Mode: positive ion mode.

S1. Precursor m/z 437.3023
81.070 5 C6H9+
93.070 3 C7H9+
107.085 2 C8H11+
109.101 5 C8H13+
119.086 4 C9H11+
135.117 2 C10H15+
147.117 3 C11H15+
201.164 3 C15H21+
419.290 22 C27H40NaO2+ (loss of H2O)
437.302 100 precursor
Interpretation: Best ion formula, uncertain: C27H42NaO3+. This ion alone may not settle the call. RT = 373 s

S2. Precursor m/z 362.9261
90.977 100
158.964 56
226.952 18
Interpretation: Likely inorganic or metal-containing ion. RT = 373 s

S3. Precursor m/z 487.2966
263.046 34 C13H12O4P+
319.109 48 C17H20O4P+ (loss of C12H24)
375.172 100 C21H28O4P+ (loss of C8H16)
431.234 22 C25H36O4P+ (loss of C4H8)
487.296 3 precursor
Interpretation: Tentatively CC(C)(C)c1cc2c(c(C(C)(C)C)c1)OP(=O)(O)Oc1c(cc(C(C)(C)C)cc1C(C)(C)C)C2 (C29H43O4P, [M+H]+). Likely class: Organic phosphoric acids and derivatives. RT = 366 s.
Candidates for C29H43O4P [M+H]+, with the chance of each: 0.54 CC(C)(C)c1cc2c(c(C(C)(C)C)c1)OP(=O)(O)Oc1c(cc(C(C)(C)C)cc1C(C)(C)C)C2; 0.04 CC(C)(C)c1ccc2c(C(C)(C)C)c1Cc1c(C(C)(C)C)ccc(c1C(C)(C)C)OP(=O)(O)O2; 0.04 COP1(=O)Oc2c(cc(C(C)(C)C)cc2C(C)(C)C)-c2cc(C(C)(C)C)cc(C(C)(C)C)c2O1; 0.04 CC(C)(C)c1cc2c(c(C(C)(C)C)c1)Cc1c(cc(C(C)(C)C)cc1C(C)(C)C)OP(=O)(O)O2; 0.34 not listed

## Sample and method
Sample origin: Homo sapiens
Mass spectrometer: Q Exactive
Material: tooth powder
Method: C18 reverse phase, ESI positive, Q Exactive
Extract: methanol-water (1:1)
Clinical group: no disease reported
Title: phase2 1000 teeth
Tags: Teeth, Stains
